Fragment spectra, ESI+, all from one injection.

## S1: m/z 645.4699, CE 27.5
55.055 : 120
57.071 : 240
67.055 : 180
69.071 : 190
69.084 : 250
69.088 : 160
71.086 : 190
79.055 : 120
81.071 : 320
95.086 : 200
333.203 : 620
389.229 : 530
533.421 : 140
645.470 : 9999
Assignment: Ion formula probably C37H66NaO7+. (p = 0.73).

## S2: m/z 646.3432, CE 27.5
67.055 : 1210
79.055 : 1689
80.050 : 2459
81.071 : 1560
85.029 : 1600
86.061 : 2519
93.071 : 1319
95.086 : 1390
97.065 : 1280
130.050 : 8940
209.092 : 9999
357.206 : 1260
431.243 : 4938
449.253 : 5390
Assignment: By mass alone: 130.050 C5H8NO3+, 95.086 C7H11+, 93.071 C7H9+, 86.061 C4H8NO+, 85.029 C4H5O2+, 81.071 C6H9+, 80.050 C5H6N+, 79.055 C6H7+.

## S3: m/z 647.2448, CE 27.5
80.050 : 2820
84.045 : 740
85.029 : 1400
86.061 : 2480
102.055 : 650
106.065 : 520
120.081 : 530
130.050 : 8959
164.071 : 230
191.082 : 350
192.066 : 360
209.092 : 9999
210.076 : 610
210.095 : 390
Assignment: By mass alone: 130.050 C5H8NO3+, 120.081 C8H10N+, 106.065 C7H8N+, 102.055 C4H8NO2+, 86.061 C4H8NO+, 85.029 C4H5O2+, 84.045 C4H6NO+, 80.050 C5H6N+. Ranked ion formulas (unconfirmed): C31H39N2O13+ 0.32.

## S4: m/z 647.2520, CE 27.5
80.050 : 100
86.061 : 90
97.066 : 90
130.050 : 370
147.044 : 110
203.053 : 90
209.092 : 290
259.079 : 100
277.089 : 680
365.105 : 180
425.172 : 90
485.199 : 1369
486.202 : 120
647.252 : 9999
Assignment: Mass differences fit C6H10O5 to 485.199. By mass alone: 130.050 C5H8NO3+, 97.066 C6H9O+.

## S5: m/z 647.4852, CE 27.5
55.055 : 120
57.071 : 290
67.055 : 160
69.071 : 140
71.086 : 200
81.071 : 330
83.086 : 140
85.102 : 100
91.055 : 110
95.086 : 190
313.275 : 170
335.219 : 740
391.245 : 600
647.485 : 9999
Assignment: Ion formula probably C37H68NaO7+.

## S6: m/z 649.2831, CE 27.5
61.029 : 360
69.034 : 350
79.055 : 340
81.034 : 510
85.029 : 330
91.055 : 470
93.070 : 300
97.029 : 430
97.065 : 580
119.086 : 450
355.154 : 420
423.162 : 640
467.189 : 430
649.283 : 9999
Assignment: Assigned ions: 423.162 C19H28NaO9+, 119.086 C9H11+, 97.065 C6H9O+, 97.029 C5H5O2+, 91.055 C7H7+, 81.034 C5H5O+. C31H46NaO13+; most likely C31H46O13 as [M+Na]+. No structure assigned. (p = 0.78).

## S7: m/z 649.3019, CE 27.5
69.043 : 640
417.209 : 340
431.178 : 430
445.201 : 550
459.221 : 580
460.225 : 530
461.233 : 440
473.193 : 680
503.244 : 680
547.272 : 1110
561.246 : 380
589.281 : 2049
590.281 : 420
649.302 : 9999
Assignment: Mass differences fit C2H4O2 to 589.281, C6H10O4 to 503.244.

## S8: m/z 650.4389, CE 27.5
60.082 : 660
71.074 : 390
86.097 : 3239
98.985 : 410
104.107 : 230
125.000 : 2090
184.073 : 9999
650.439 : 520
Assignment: Fragments: 184.073 C5H15NO4P+, 125.000 C2H6O4P+, 98.985 H4O4P+, 86.097 C5H12N+, 60.082 C3H10N+. Likely the lipid PC 25:1;O (C33H65NO9P, [M]+). (p = 0.70).

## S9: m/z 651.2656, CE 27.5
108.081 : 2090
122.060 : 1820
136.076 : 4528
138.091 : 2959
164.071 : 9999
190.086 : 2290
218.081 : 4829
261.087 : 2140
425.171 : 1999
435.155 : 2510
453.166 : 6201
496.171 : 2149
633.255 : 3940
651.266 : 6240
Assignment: Mass differences fit H2O to 633.255. Assigned ions: 453.166 C24H25N2O7+, 218.081 C12H12NO3+, 164.071 C9H10NO2+, 136.076 C8H10NO+. Ion formula probably C33H39N4O10+. (p = 0.74).

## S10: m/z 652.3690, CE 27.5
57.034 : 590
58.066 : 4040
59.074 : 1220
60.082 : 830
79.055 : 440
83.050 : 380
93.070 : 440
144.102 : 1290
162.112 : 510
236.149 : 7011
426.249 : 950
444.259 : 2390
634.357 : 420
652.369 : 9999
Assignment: Fragment formulas: 444.259 C22H38NO8+, 236.149 C10H22NO5+, 58.066 C3H8N+. Ion formula probably C34H54NO11+. (p = 0.77).

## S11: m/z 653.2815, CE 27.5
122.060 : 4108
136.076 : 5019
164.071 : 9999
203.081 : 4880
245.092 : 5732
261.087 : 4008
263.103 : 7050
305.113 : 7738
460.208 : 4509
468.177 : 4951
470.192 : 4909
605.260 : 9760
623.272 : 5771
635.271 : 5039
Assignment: Mass differences fit CH2O to 623.272. Main product ions: 623.272 C32H39N4O9+, 605.260 C32H37N4O8+, 305.113 C15H17N2O5+, 263.103 C13H15N2O4+, 245.092 C13H13N2O3+, 164.071 C9H10NO2+. Ion formula probably C33H41N4O10+. (p = 0.61).

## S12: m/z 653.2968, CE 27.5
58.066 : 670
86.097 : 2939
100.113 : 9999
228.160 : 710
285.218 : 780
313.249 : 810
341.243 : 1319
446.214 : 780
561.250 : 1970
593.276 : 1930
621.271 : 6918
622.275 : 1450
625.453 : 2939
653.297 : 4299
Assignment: Mass differences fit CH4O to 621.271, C2H4O2 to 593.276. Assigned ions: 621.271 C36H37N4O6+, 593.276 C35H37N4O5+, 561.250 C34H33N4O4+, 285.218 C15H29N2O3+, 100.113 C6H14N+, 86.097 C5H12N+. Ion formula probably C37H41N4O7+. Likely class: Tetrapyrroles and derivatives. (p = 0.85).

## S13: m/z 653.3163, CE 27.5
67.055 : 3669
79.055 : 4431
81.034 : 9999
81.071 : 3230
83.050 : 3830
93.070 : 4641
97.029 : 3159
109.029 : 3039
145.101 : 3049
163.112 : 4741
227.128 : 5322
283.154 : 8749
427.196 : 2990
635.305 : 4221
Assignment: Ranked ion formulas (unconfirmed): C33H49O13+ 0.87. Top candidate: [M+H]+ of C33H48O13. If C33H49O13+: fragment formulas: 283.154 C15H23O5+, 227.128 C12H19O4+, 163.112 C11H15O+, 93.070 C7H9+, 81.034 C5H5O+, 79.055 C6H7+.

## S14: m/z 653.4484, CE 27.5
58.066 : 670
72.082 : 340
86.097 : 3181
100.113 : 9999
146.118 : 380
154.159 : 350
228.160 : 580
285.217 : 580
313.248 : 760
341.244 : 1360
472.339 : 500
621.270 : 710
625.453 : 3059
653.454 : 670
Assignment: Fragments: 625.453 C33H61N4O7+, 341.244 C18H33N2O4+, 100.113 C6H14N+, 86.097 C5H12N+. [M+H]+ of C34H60N4O8; a weak lead is Sporidesmolide II, CCC(C)C1N=C(O)C(C(C)C)OC(=O)C(CC(C)C)N(C)C(=O)C(C(C)C)N=C(O)C(C(C)C)OC(=O)C(CC(C)C)N=C1O or something close to it. Likely class: Peptidomimetics. (p = 0.60).
Possible structures for C34H60N4O8 [M+H]+ (probability): Sporidesmolide II, CCC(C)C1N=C(O)C(C(C)C)OC(=O)C(CC(C)C)N(C)C(=O)C(C(C)C)N=C(O)C(C(C)C)OC(=O)C(CC(C)C)N=C1O: 0.60; CC(C)CC1NC(=O)C(C(C)C)NC(=O)C(C(C)C)OC(=O)C(CC(C)C)N(C)C(=O)C(C(C)C)NC(=O)C(CC(C)C)OC1=O: 0.08; other: 0.32

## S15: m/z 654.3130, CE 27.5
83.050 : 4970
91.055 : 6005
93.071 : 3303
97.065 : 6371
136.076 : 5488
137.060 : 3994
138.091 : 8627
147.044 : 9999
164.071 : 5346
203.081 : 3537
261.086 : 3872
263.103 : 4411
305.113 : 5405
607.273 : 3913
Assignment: By mass alone: 138.091 C8H12NO+, 136.076 C8H10NO+, 97.065 C6H9O+, 91.055 C7H7+, 83.050 C5H7O+. Possible markers: 136.076 (tyrosine immonium), 91.055 (benzyl or tropylium).

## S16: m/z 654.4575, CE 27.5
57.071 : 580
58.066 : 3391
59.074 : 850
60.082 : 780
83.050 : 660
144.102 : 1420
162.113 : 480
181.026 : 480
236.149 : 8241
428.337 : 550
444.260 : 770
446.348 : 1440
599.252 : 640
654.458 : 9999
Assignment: Peaks explained: 446.348 C24H48NO6+, 236.149 C10H22NO5+, 144.102 C7H14NO2+, 58.066 C3H8N+. Ion formula probably C36H64NO9+. (p = 0.63).

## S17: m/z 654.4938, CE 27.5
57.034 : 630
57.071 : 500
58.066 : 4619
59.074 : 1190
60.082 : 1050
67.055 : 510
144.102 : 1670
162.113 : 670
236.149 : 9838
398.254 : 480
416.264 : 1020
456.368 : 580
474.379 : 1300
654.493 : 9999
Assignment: By mass alone: 162.113 C7H16NO3+, 144.102 C7H14NO2+.

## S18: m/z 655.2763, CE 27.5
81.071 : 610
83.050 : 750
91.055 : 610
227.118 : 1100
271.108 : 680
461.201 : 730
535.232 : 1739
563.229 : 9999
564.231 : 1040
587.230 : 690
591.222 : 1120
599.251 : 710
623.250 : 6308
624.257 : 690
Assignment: Mass differences fit CH4O to 623.250. Fragments: 623.250 C35H35N4O7+, 563.229 C33H31N4O5+, 227.118 C14H15N2O+. C36H39N4O8+; most likely C36H38N4O8 as [M+H]+. No structure assigned. Likely class: Tetrapyrroles and derivatives. (p = 0.79).
Possible structures for C36H38N4O8 [M+H]+ (probability): C=CC1=C(C)C(=CC2=NC(=C3c4[nH]c(Cc5[nH]c(C=O)c(C=O)c5CC)c(C)c4C(=O)C3C(=O)OC)C(CCC(=O)OC)C2C)NC1=O: 0.19; C=Cc1c(C)c2cc3nc(cc4[nH]c(cc5nc(cc1[nH]2)C(C(=O)O)=C5CCC(=O)OC)c(CCC(=O)OC)c4C)C(C)=C3C(O)CO (in silico): 0.05; other: 0.76

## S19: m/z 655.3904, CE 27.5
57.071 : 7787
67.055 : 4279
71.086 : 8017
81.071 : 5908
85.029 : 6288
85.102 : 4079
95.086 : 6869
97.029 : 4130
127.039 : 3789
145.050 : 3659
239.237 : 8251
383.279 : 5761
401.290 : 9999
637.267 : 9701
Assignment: Fragment formulas: 401.290 C22H41O6+, 239.237 C16H31O+, 71.086 C5H11+, 57.071 C4H9+. C31H59O14+; most likely C31H58O14 as [M+H]+. No structure assigned. (p = 0.72).

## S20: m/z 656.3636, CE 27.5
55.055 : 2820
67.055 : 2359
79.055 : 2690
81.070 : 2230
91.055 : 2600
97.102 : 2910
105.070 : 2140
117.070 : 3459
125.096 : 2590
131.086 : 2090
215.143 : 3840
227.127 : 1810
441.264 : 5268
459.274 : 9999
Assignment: C33H54NO12+; most likely C33H50O12 as [M+NH4]+. No structure assigned. (p = 0.81).

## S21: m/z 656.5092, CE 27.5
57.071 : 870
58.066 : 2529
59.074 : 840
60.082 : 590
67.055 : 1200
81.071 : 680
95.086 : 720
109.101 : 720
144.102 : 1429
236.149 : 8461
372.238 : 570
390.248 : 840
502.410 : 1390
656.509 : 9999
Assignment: Ranked ion formulas (unconfirmed): C37H70NO8+ 0.64. If C37H70NO8+: fragment formulas: 502.410 C28H56NO6+, 236.149 C10H22NO5+, 144.102 C7H14NO2+, 67.055 C5H7+, 58.066 C3H8N+, 57.071 C4H9+.

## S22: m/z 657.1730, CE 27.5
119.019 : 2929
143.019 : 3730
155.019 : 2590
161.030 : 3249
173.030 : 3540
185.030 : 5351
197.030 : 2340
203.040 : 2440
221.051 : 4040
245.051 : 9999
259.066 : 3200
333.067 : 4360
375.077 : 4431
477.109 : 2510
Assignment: Mass differences fit C6H12O6 to 477.109, C12H20O10 to 333.067.

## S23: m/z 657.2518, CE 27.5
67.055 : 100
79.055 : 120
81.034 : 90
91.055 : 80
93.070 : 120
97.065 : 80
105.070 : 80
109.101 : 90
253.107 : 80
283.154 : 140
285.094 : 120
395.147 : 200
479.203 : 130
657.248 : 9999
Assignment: By mass alone: 109.101 C8H13+, 105.070 C8H9+, 97.065 C6H9O+, 93.070 C7H9+, 91.055 C7H7+, 81.034 C5H5O+, 79.055 C6H7+, 67.055 C5H7+. Possible markers: 91.055 (benzyl or tropylium).

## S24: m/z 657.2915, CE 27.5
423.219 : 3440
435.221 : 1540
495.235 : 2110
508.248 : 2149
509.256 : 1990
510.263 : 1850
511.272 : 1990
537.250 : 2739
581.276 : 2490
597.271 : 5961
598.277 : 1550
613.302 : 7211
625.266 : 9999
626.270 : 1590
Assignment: Mass differences fit CH4O to 625.266, CO2 to 613.302, C2H4O2 to 597.271. Assigned ions: 625.266 C35H37N4O7+, 613.302 C35H41N4O6+, 597.271 C34H37N4O6+, 581.276 C34H37N4O5+. C36H41N4O8+; most likely C36H40N4O8 as [M+H]+. No structure assigned. Likely class: Tetrapyrroles and derivatives. (p = 0.89).

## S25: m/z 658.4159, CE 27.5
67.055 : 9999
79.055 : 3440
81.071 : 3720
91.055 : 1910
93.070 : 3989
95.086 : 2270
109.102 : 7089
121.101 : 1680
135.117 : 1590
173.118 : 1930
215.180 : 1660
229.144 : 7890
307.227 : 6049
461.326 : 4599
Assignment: Fragment formulas: 307.227 C19H31O3+, 229.144 C12H21O4+, 109.102 C8H13+, 67.055 C5H7+. C34H60NO11+; most likely C34H56O11 as [M+NH4]+. No structure assigned. (p = 0.84).

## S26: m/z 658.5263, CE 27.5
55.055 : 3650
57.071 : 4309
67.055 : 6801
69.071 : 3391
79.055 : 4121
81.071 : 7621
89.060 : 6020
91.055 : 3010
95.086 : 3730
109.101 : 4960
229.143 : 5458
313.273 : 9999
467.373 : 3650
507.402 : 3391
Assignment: Assigned ions: 229.143 C12H21O4+, 109.101 C8H13+, 81.071 C6H9+, 79.055 C6H7+, 67.055 C5H7+, 57.071 C4H9+. C37H72NO8+; most likely C37H68O8 as [M+NH4]+. No structure assigned. (p = 0.91).

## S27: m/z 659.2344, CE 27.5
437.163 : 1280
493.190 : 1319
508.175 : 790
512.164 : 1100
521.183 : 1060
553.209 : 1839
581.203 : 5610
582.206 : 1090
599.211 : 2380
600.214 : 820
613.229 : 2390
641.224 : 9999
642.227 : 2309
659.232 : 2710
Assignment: Mass differences fit H2O to 641.224, CH2O2 to 613.229. Likely Cc1c(CCC(=O)O)c2cc3[nH]c(cc4nc(cc5nc(cc1[nH]2)C(=O)C5(C)CC(=O)O)C(=O)C4(C)CC(=O)O)c(C)c3CCC(=O)O (C34H34N4O10, [M+H]+). Likely class: Tetrapyrroles and derivatives. (p = 0.73).
Possible structures for C34H34N4O10 [M+H]+ (probability): Cc1c(CCC(=O)O)c2cc3[nH]c(cc4nc(cc5nc(cc1[nH]2)C(=O)C5(C)CC(=O)O)C(=O)C4(C)CC(=O)O)c(C)c3CCC(=O)O: 0.73; other: 0.27

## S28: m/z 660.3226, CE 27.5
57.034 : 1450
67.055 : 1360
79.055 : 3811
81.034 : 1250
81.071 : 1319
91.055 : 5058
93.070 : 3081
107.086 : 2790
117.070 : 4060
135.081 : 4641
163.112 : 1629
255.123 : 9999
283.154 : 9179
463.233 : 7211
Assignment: Main product ions: 463.233 C25H35O8+, 283.154 C15H23O5+, 255.123 C13H19O5+, 135.081 C9H11O+, 117.070 C9H9+, 91.055 C7H7+. C31H50NO14+; most likely C31H46O14 as [M+NH4]+. No structure assigned. (p = 0.78).

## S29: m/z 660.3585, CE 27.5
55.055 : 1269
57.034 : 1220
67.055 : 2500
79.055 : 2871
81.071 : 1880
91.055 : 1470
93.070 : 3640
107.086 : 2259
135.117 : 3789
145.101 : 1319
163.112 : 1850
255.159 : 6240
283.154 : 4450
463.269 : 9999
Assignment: Main product ions: 463.269 C26H39O7+, 283.154 C15H23O5+, 255.159 C14H23O4+, 135.117 C10H15+. C32H54NO13+; most likely C32H50O13 as [M+NH4]+. No structure assigned. (p = 0.81).

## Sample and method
Source given for the study: Lygodium japonicum
Mass spectrometer: Q Exactive
Study: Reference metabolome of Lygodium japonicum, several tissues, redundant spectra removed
